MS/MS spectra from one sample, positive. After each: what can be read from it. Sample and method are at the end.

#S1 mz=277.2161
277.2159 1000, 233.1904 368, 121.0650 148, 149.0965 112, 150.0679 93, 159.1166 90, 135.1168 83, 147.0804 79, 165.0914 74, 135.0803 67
Tentative composition C18H29O2+. (p = 0.68). Retention time: 10.7 min.
Assigned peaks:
  277.2159 precursor
  233.1904 C16H25O+ (loss of C2H4O)
  165.0914 C10H13O2+ (loss of C8H16)
  159.1166 C12H15+ (loss of C6H14O2)
  150.0679 C9H10O2+•
  149.0965 C10H13O+ (loss of C8H16O)
  147.0804 C10H11O+ (loss of C8H18O)
  135.1168 C10H15+ (loss of C8H14O2)
  135.0803 C9H11O+ (loss of C9H18O)
  121.0650 C8H9O+ (loss of C10H20O)

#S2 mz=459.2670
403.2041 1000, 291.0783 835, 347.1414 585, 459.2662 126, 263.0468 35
Tentative composition C27H40O4P+. (p = 0.54). Retention time: 11.3 min.
Assigned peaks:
  459.2662 precursor
  403.2041 C23H32O4P+ (loss of C4H8)
  347.1414 C19H24O4P+ (loss of C8H16)
  291.0783 C15H16O4P+ (loss of C12H24)

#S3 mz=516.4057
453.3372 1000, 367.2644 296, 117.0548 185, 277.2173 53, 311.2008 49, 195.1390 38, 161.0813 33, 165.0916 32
C32H54NO4+; most likely C32H50O4 as [M+NH4]+. No structure assigned. (p = 0.82). Retention time: 11.4 min.
Assigned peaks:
  453.3372 C30H45O3+ (loss of C2H9NO)
  277.2173 C18H29O2+
  117.0548 C5H9O3+

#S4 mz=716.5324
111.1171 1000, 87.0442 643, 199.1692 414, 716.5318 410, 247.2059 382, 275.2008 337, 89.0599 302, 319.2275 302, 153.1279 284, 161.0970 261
Ranked ion formulas (unconfirmed): C39H74NO10+, score 0.82. If C39H74NO10+: peaks explained: 319.2275 C20H31O3+, 275.2008 C18H27O2+, 247.2059 C17H27O+, 199.1692 C12H23O2+, 161.0970 C11H13O+, 153.1279 C10H17O+, 111.1171 C8H15+, 87.0442 C4H7O2+. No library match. Retention time: 11.8 min.

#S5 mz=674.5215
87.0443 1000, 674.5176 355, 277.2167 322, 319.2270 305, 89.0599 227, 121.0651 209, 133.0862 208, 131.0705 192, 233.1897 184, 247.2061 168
Ranked ion formulas (unconfirmed): C37H72NO9+, score 0.70. If C37H72NO9+: fragment formulas: 319.2270 C20H31O3+, 277.2167 C18H29O2+, 247.2061 C17H27O+, 233.1897 C16H25O+, 131.0705 C6H11O3+, 121.0651 C8H9O+, 87.0443 C4H7O2+. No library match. Retention time: 11.9 min.

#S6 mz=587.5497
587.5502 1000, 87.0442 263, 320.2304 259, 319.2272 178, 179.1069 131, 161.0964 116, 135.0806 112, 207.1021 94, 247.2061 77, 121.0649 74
The ion is C36H72N2NaO2+. Another ion of the same compound would help confirm this. Retention time: 12.0 min.

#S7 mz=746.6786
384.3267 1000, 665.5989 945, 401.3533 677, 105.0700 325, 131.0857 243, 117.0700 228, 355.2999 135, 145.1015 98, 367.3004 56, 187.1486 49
By mass alone: 145.1015 C11H13+, 131.0857 C10H11+, 117.0700 C9H9+, 105.0700 C8H9+. Ranked ion formulas (unconfirmed): C46H88N3O4+, score 0.29. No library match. Retention time: 12.1 min.

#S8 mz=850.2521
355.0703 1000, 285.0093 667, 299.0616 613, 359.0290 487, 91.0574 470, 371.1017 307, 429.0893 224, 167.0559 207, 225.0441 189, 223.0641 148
Likely siloxane background ion. (p = 0.95). Retention time: 12.2 min.

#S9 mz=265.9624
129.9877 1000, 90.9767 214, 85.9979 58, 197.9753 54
Likely inorganic or metal-containing ion. (p = 0.80). Retention time: 12.2 min.

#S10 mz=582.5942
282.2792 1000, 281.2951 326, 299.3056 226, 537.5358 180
[M+NH4]+ of C36H72N2O2; a weak lead is N-[2-(hexadecanoylamino)ethyl]octadecanamide, CCCCCCCCCCCCCCCCCC(=O)NCCNC(=O)CCCCCCCCCCCCCCC or something close to it. (p = 0.50). Retention time: 12.4 min.
Assigned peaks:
  537.5358 C34H69N2O2+ (loss of C2H7N)
  299.3056 C18H39N2O+
  282.2792 C18H36NO+
  281.2951 C18H37N2+
Ranked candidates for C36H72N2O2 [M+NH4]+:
  N-[2-(hexadecanoylamino)ethyl]octadecanamide, CCCCCCCCCCCCCCCCCC(=O)NCCNC(=O)CCCCCCCCCCCCCCC, p=0.38
  none of these, p=0.62

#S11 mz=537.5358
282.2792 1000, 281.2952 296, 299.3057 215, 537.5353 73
[M+H]+ of C34H68N2O2; a weak lead is N-[2-(hexadecanoylamino)ethyl]hexadecanamide, CCCCCCCCCCCCCCCC(=O)NCCNC(=O)CCCCCCCCCCCCCCC or something close to it. Likely class: Fatty Acyls. (p = 0.51). Retention time: 12.5 min.
Assigned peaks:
  537.5353 precursor
  299.3057 C18H39N2O+
  282.2792 C18H36NO+
  281.2952 C18H37N2+
Ranked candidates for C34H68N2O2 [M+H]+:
  N-[2-(hexadecanoylamino)ethyl]hexadecanamide, CCCCCCCCCCCCCCCC(=O)NCCNC(=O)CCCCCCCCCCCCCCC, p=0.44
  2-hexyl-N-[2-(2-hexyldecanoylamino)ethyl]decanamide, CCCCCCCCC(CCCCCC)C(=O)NCCNC(=O)C(CCCCCC)CCCCCCCC, p=0.04
  none of these, p=0.52

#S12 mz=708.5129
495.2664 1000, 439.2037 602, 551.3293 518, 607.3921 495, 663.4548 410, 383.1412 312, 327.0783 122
Mass differences fit C2H7N to 663.4548. Ranked ion formulas (unconfirmed): C44H71NO4P+, score 0.16. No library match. Retention time: 12.7 min.

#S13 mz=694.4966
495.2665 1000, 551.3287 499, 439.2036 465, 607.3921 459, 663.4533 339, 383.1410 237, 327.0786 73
Mass differences fit CH5N to 663.4533. Ranked ion formulas (unconfirmed): C43H69NO4P+, score 0.22. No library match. Retention time: 12.7 min.

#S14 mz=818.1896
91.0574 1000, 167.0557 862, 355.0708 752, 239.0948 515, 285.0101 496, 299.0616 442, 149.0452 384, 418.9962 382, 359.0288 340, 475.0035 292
Likely siloxane background ion. (p = 0.95). Retention time: 12.7 min.

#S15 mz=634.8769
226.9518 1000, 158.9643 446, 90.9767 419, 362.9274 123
Likely inorganic or metal-containing ion. (p = 0.80). Retention time: 13.1 min.

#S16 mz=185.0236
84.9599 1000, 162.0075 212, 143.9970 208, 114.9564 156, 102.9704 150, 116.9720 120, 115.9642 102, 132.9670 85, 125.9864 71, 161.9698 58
Likely inorganic or metal-containing ion. (p = 0.80). Retention time: 13.4 min.

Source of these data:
Source given for the study: environmental samples
MS platform: Q Exactive
Extract: solid-phase extraction (PPL)
Setting: coral reef, Moorea
Material: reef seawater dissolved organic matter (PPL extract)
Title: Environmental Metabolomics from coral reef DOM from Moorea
